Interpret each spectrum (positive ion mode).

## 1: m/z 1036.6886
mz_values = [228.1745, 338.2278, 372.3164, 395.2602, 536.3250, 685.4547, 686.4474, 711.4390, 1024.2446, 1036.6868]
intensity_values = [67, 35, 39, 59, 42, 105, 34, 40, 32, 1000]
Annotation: Ion formula probably C53H94N7O13+. Class: Peptidomimetics. (p = 0.86). Observed at 171 s.
Assigned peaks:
- 228.1745 = C16H22N+
- 1036.6868 = C53H94N7O13+ precursor

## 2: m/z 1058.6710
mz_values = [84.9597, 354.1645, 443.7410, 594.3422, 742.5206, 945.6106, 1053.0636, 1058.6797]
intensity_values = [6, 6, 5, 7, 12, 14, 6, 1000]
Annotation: Tentatively Surfactin C, CC(C)CCCCCCCCCC1CC(O)=NC(CCC(=O)O)C(O)=NC(CC(C)C)C(O)=NC(CC(C)C)C(O)=NC(C(C)C)C(O)=NC(CC(=O)O)C(O)=NC(CC(C)C)C(O)=NC(CC(C)C)C(=O)O1 or a related isomer (C53H93N7O13, [M+Na]+). (p = 0.53). Observed at 172 s.
Candidates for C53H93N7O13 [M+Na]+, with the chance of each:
- Surfactin C, CC(C)CCCCCCCCCC1CC(O)=NC(CCC(=O)O)C(O)=NC(CC(C)C)C(O)=NC(CC(C)C)C(O)=NC(C(C)C)C(O)=NC(CC(=O)O)C(O)=NC(CC(C)C)C(O)=NC(CC(C)C)C(=O)O1 (0.53)
- something else (0.47)

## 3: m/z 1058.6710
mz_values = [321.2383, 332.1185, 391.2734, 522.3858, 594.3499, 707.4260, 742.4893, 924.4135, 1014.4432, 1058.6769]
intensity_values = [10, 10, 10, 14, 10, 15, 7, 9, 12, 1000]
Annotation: C53H93N7NaO13+; most likely C53H93N7O13 as [M+Na]+. No structure assigned. (p = 0.74). Observed at 172 s.
Candidates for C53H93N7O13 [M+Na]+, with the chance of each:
- Surfactin C, CC(C)CCCCCCCCCC1CC(O)=NC(CCC(=O)O)C(O)=NC(CC(C)C)C(O)=NC(CC(C)C)C(O)=NC(C(C)C)C(O)=NC(CC(=O)O)C(O)=NC(CC(C)C)C(O)=NC(CC(C)C)C(=O)O1 (0.30)
- Pumilacidin B, CC(C)CCCCCCCCCC1CC(=O)NC(CCC(=O)O)C(=O)NC(CC(C)C)C(=O)NC(CC(C)C)C(=O)NC(CC(C)C)C(=O)NC(CC(=O)O)C(=O)NC(CC(C)C)C(=O)NC(C(C)C)C(=O)O1 (0.03)
- something else (0.67)

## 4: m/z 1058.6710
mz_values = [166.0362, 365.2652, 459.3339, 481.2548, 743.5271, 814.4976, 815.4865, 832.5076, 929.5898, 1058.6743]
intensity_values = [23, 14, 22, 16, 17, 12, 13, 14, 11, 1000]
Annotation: C53H93N7NaO13+; most likely C53H93N7O13 as [M+Na]+. No structure assigned. (p = 0.89). Observed at 172 s.
Candidates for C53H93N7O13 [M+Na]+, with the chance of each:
- Surfactin C, CC(C)CCCCCCCCCC1CC(O)=NC(CCC(=O)O)C(O)=NC(CC(C)C)C(O)=NC(CC(C)C)C(O)=NC(C(C)C)C(O)=NC(CC(=O)O)C(O)=NC(CC(C)C)C(O)=NC(CC(C)C)C(=O)O1 (0.13)
- something else (0.87)

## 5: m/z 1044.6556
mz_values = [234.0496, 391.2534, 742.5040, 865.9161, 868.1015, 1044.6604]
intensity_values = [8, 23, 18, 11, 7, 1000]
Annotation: [M+Na]+ of C52H91N7O13; probably Surfactin B, CC(C)CCCCCCCCC1CC(=O)NC(CCC(=O)O)C(=O)NC(CC(C)C)C(=O)NC(CC(C)C)C(=O)NC(C(C)C)C(=O)NC(CC(=O)O)C(=O)NC(CC(C)C)C(=O)NC(CC(C)C)C(=O)O1 or a near isomer. This scan alone may not settle the call. (p = 0.75). Observed at 172 s.
Candidates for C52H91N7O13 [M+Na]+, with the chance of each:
- Surfactin B, CC(C)CCCCCCCCC1CC(=O)NC(CCC(=O)O)C(=O)NC(CC(C)C)C(=O)NC(CC(C)C)C(=O)NC(C(C)C)C(=O)NC(CC(=O)O)C(=O)NC(CC(C)C)C(=O)NC(CC(C)C)C(=O)O1 (0.27)
- Surfactin, CCCCCCCCCCCC1CC(=O)NC(CCC(=O)O)C(=O)NC(CC(C)C)C(=O)NC(CC(C)C)C(=O)NC(C(C)C)C(=O)NC(CC(=O)O)C(=O)NC(CC(C)C)C(=O)NC(CC(C)C)C(=O)O1 (0.04)
- something else (0.69)

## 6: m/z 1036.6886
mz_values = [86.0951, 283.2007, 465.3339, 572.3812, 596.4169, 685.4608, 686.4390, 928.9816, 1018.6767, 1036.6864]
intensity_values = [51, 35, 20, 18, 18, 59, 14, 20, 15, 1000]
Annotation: Ion formula probably C53H94N7O13+. Class: Peptidomimetics. (p = 0.72). Observed at 172 s.
Assigned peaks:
- 86.0951 = C5H12N+
- 283.2007 = C15H27N2O3+
- 1018.6767 = C53H92N7O12+ (H2O lost)
- 1036.6864 = C53H94N7O13+ precursor

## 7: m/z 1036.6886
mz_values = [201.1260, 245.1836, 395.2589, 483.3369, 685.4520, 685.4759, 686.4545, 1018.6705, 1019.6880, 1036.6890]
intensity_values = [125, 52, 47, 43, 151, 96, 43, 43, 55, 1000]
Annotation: Tentatively [Ile7]-surfactin, CCC(C)C1NC(=O)C(CC(C)C)NC(=O)C(CC(=O)O)NC(=O)C(C(C)C)NC(=O)C(CC(C)C)NC(=O)C(CC(C)C)NC(=O)C(CCC(=O)O)NC(=O)CC(CCCCCCCCCC(C)C)OC1=O or a related isomer (C53H93N7O13, [M+H]+). Class: Peptidomimetics. (p = 0.51). Observed at 172 s.
Assigned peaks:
- 201.1260 = C14H17O+
- 1018.6705 = C53H92N7O12+ (H2O lost)
- 1036.6890 = C53H94N7O13+ precursor

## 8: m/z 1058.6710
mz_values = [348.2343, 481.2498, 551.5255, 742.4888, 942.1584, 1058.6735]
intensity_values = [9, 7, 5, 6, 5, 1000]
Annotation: [M+Na]+ of C53H93N7O13; probably Surfactin C, CC(C)CCCCCCCCCC1CC(O)=NC(CCC(=O)O)C(O)=NC(CC(C)C)C(O)=NC(CC(C)C)C(O)=NC(C(C)C)C(O)=NC(CC(=O)O)C(O)=NC(CC(C)C)C(O)=NC(CC(C)C)C(=O)O1 or a near isomer. This scan alone may not settle the call. (p = 0.76). Observed at 173 s.
Candidates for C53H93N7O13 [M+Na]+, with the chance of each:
- Surfactin C, CC(C)CCCCCCCCCC1CC(O)=NC(CCC(=O)O)C(O)=NC(CC(C)C)C(O)=NC(CC(C)C)C(O)=NC(C(C)C)C(O)=NC(CC(=O)O)C(O)=NC(CC(C)C)C(O)=NC(CC(C)C)C(=O)O1 (0.35)
- CCC(C)CCCCCCCCC1CC(O)=NC(CCC(=O)O)C(O)=NC(CC(C)C)C(O)=NC(CC(C)C)C(O)=NC(C(C)C)C(O)=NC(CC(=O)O)C(O)=NC(CC(C)C)C(O)=NC(CC(C)C)C(=O)O1 (0.03)
- something else (0.62)

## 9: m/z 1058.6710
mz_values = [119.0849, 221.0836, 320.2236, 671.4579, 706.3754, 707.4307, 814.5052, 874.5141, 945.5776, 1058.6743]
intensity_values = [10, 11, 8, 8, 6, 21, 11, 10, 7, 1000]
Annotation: Tentatively Pumilacidin B, CC(C)CCCCCCCCCC1CC(=O)NC(CCC(=O)O)C(=O)NC(CC(C)C)C(=O)NC(CC(C)C)C(=O)NC(CC(C)C)C(=O)NC(CC(=O)O)C(=O)NC(CC(C)C)C(=O)NC(C(C)C)C(=O)O1 or a related isomer (C53H93N7O13, [M+Na]+). (p = 0.50). Observed at 173 s.
Assigned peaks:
- 119.0849 = C9H11+
- 1058.6743 = C53H93N7NaO13+ precursor

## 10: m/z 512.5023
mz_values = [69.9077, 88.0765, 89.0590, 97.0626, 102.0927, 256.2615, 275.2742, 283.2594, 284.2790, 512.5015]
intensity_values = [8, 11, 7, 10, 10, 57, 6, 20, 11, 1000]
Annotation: Ion formula probably C32H66NO3+. (p = 0.79). Observed at 174 s.
Assigned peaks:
- 88.0765 = C4H10NO+
- 102.0927 = C5H12NO+
- 256.2615 = C16H34NO+
- 275.2742 = C20H35+
- 283.2594 = C18H35O2+
- 512.5015 = C32H66NO3+ precursor

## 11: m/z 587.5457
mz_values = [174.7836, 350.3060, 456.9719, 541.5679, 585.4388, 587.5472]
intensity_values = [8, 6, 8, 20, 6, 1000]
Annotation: Ion formula probably C36H72N2NaO2+. This ion alone may not settle the call. Observed at 174 s.

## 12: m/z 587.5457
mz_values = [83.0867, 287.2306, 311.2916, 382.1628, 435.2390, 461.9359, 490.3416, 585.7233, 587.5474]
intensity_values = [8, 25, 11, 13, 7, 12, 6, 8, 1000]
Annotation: The ion is C36H72N2NaO2+. This ion alone may not settle the call. Observed at 174 s.

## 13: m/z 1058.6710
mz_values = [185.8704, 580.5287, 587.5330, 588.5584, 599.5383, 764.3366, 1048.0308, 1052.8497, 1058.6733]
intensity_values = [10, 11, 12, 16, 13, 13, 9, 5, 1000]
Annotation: Tentatively Surfactin C, CC(C)CCCCCCCCCC1CC(O)=NC(CCC(=O)O)C(O)=NC(CC(C)C)C(O)=NC(CC(C)C)C(O)=NC(C(C)C)C(O)=NC(CC(=O)O)C(O)=NC(CC(C)C)C(O)=NC(CC(C)C)C(=O)O1 or a related isomer (C53H93N7O13, [M+Na]+). (p = 0.61). Observed at 175 s.
Assigned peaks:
- 764.3366 = C32H51N7NaO13+
- 1058.6733 = C53H93N7NaO13+ precursor
Candidates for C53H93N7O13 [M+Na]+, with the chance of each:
- Surfactin C, CC(C)CCCCCCCCCC1CC(O)=NC(CCC(=O)O)C(O)=NC(CC(C)C)C(O)=NC(CC(C)C)C(O)=NC(C(C)C)C(O)=NC(CC(=O)O)C(O)=NC(CC(C)C)C(O)=NC(CC(C)C)C(=O)O1 (0.61)
- something else (0.39)

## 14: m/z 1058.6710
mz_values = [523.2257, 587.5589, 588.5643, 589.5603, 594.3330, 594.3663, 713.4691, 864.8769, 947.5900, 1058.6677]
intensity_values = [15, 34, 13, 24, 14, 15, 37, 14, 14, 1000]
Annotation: Ion formula probably C53H93N7NaO13+. (p = 0.60). Observed at 175 s.

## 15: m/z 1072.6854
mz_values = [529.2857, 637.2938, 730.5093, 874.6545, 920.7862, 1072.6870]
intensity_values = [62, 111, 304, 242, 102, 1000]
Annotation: Tentatively Surfactin D, CC(C)CCCCCCCCCCC1CC(=O)NC(CCC(=O)O)C(=O)NC(CC(C)C)C(=O)NC(CC(C)C)C(=O)NC(C(C)C)C(=O)NC(CC(=O)O)C(=O)NC(CC(C)C)C(=O)NC(CC(C)C)C(=O)O1 or a related isomer (C54H95N7O13, [M+Na]+). This scan alone may not settle the call. (p = 0.69). Observed at 175 s.
Candidates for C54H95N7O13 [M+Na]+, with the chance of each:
- Surfactin D, CC(C)CCCCCCCCCCC1CC(=O)NC(CCC(=O)O)C(=O)NC(CC(C)C)C(=O)NC(CC(C)C)C(=O)NC(C(C)C)C(=O)NC(CC(=O)O)C(=O)NC(CC(C)C)C(=O)NC(CC(C)C)C(=O)O1 (0.13)
- something else (0.87)

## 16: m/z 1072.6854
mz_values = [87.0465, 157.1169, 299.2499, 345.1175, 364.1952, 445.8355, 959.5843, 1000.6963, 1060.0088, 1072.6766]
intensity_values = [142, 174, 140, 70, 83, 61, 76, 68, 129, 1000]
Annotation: Tentatively Surfactin D, CC(C)CCCCCCCCCCC1CC(=O)NC(CCC(=O)O)C(=O)NC(CC(C)C)C(=O)NC(CC(C)C)C(=O)NC(C(C)C)C(=O)NC(CC(=O)O)C(=O)NC(CC(C)C)C(=O)NC(CC(C)C)C(=O)O1 or a related isomer (C54H95N7O13, [M+Na]+). This scan alone may not settle the call. (p = 0.69). Observed at 175 s.
Candidates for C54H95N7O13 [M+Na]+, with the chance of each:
- Surfactin D, CC(C)CCCCCCCCCCC1CC(=O)NC(CCC(=O)O)C(=O)NC(CC(C)C)C(=O)NC(CC(C)C)C(=O)NC(C(C)C)C(=O)NC(CC(=O)O)C(=O)NC(CC(C)C)C(=O)NC(CC(C)C)C(=O)O1 (0.13)
- something else (0.87)

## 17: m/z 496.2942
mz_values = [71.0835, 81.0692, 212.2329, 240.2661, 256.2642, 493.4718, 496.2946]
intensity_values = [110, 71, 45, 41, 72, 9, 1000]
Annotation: Ion formula probably C28H44NNaO3P+. This ion alone may not settle the call. Observed at 176 s.

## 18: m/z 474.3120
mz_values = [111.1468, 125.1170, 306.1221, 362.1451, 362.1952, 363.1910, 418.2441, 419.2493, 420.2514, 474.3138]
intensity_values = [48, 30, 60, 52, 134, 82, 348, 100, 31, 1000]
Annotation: Ion formula probably C28H45NO3P+. This scan alone may not settle the call. Observed at 177 s.

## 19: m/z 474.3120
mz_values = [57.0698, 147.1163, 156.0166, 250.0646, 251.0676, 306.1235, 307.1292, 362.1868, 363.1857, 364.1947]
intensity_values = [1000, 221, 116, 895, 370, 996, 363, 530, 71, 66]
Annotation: C28H45NO3P+; most likely C28H44NO3P as [M+H]+. No structure assigned. Class: Benzene and substituted derivatives. (p = 0.75). Observed at 177 s.
Assigned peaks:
- 57.0698 = C4H9+
- 147.1163 = C11H15+
- 306.1235 = C16H21NO3P+
- 362.1868 = C20H29NO3P+
Candidates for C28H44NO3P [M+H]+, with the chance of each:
- CC(C)(C)c1ccc(OP(N)(=O)Oc2ccc(C(C)(C)C)cc2C(C)(C)C)c(C(C)(C)C)c1 (in silico) (0.18)
- something else (0.82)

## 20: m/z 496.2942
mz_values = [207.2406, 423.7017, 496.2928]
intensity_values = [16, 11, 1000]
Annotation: Ion formula probably C28H44NNaO3P+. This ion alone may not settle the call. Observed at 177 s.

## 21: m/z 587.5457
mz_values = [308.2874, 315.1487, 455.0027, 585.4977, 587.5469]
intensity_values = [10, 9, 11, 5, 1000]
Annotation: Ion formula probably C36H72N2NaO2+. This ion alone may not settle the call. Observed at 179 s.

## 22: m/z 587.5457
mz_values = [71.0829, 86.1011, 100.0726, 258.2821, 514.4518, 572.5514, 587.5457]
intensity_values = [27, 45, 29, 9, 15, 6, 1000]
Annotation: Ion formula probably C36H72N2NaO2+. This ion alone may not settle the call. Observed at 179 s.

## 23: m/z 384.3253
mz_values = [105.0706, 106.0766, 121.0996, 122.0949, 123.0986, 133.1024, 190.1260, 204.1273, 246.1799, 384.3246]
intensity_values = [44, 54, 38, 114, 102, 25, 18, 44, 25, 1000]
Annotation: Tentatively the lipid FA 18:2 amide of phenethylamine (C26H41NO, [M+H]+). (p = 0.50). Observed at 180 s.
Assigned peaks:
- 105.0706 = C8H9+
- 121.0996 = C9H13+
- 122.0949 = C8H12N+
- 133.1024 = C10H13+
- 384.3246 = C26H42NO+ precursor

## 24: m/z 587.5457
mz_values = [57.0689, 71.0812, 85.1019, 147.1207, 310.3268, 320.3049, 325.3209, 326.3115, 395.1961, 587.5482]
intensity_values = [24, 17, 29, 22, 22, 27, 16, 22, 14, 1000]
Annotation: Ion formula probably C36H72N2NaO2+. This ion alone may not settle the call. Observed at 180 s.

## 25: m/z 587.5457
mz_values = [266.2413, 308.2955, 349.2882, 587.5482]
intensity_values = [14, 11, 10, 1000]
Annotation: Ion formula probably C36H72N2NaO2+. This ion alone may not settle the call. Observed at 182 s.

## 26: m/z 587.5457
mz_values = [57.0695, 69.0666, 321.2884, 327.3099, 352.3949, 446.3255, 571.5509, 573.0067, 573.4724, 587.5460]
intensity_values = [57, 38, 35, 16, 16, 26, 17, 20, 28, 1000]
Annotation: [M+Na]+ of C36H72N2O2; probably N-[2-(hexadecanoylamino)ethyl]octadecanamide, CCCCCCCCCCCCCCCCCC(=O)NCCNC(=O)CCCCCCCCCCCCCCC or a near isomer. This ion alone may not settle the call. (p = 0.72). Observed at 182 s.
Assigned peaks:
- 57.0695 = C4H9+
- 352.3949 = C24H50N+
- 587.5460 = C36H72N2NaO2+ precursor

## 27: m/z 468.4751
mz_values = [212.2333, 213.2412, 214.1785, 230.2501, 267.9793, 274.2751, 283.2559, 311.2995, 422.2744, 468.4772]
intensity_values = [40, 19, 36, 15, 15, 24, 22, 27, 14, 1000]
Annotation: Ion formula probably C30H62NO2+. This scan alone may not settle the call. Observed at 182 s.

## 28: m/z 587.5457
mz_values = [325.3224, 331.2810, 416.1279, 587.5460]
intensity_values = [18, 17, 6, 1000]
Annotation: [M+Na]+ of C36H72N2O2; probably N-[2-(hexadecanoylamino)ethyl]octadecanamide, CCCCCCCCCCCCCCCCCC(=O)NCCNC(=O)CCCCCCCCCCCCCCC or a near isomer. This ion alone may not settle the call. (p = 0.71). Observed at 184 s.
Assigned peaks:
- 325.3224 = C20H41N2O+
- 587.5460 = C36H72N2NaO2+ precursor

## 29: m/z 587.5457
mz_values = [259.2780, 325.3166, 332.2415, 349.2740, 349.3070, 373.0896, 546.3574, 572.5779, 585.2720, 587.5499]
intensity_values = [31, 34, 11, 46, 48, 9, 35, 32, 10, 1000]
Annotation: The ion is C36H72N2NaO2+. This ion alone may not settle the call. Observed at 184 s.

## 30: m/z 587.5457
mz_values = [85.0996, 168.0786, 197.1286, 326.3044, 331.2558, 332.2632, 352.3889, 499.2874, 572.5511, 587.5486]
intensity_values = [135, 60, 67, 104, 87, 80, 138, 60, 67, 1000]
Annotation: The ion is C36H72N2NaO2+. This ion alone may not settle the call. Observed at 184 s.

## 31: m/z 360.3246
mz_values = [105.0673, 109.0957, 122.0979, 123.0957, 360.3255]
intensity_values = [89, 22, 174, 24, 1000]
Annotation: The ion is C24H42NO+. This scan alone may not settle the call. Observed at 185 s.

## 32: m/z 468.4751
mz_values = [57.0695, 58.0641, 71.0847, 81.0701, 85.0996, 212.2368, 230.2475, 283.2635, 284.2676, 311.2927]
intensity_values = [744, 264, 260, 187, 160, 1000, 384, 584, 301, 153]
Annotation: Ion formula probably C30H62NO2+. (p = 0.53). Observed at 185 s.
Assigned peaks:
- 57.0695 = C4H9+
- 58.0641 = C3H8N+
- 71.0847 = C5H11+
- 81.0701 = C6H9+
- 85.0996 = C6H13+
- 212.2368 = C14H30N+
- 230.2475 = C14H32NO+
- 283.2635 = C18H35O2+
- 311.2927 = C20H39O2+

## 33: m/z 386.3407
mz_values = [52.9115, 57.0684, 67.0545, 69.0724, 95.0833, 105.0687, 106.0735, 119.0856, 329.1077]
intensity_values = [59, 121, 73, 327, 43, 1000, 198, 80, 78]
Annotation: The ion is C26H44NO+. This scan alone may not settle the call. (p = 0.98). Observed at 186 s.
Assigned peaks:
- 57.0684 = C4H9+
- 67.0545 = C5H7+
- 105.0687 = C8H9+
- 119.0856 = C9H11+

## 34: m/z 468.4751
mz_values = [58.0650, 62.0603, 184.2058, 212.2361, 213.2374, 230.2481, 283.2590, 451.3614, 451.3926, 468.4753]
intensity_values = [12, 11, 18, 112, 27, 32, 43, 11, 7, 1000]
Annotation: C30H62NO2+; most likely C30H61NO2 as [M+H]+. No structure assigned. (p = 0.83). Observed at 186 s.
Assigned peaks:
- 58.0650 = C3H8N+
- 62.0603 = C2H8NO+
- 184.2058 = C12H26N+
- 212.2361 = C14H30N+
- 230.2481 = C14H32NO+
- 468.4753 = C30H62NO2+ precursor

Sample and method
Organism: Antarctic bacteria
Instrument: Agilent QTOF
Run details: medium: CGA; treatment: sodium nitroprusside (SNP)
Data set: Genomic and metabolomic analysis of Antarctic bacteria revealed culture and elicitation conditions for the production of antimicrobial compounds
Tags: Metabolome, Antarctic, Bacteria
Repository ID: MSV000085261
